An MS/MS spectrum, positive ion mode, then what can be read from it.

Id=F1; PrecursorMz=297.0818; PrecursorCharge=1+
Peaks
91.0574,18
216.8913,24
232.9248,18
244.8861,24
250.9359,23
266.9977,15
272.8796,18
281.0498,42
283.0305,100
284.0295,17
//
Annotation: Likely metal adduct ion. A better scan would help confirm this. Elutes at 3 s.

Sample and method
Sample origin: Rattus norvegicus
Instrument: Q Exactive
Preparation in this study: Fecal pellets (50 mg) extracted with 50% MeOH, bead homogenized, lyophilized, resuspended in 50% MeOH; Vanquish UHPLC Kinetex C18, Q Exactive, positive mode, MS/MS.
Sample: material: feces
Dataset: ONR RatStudy
MassIVE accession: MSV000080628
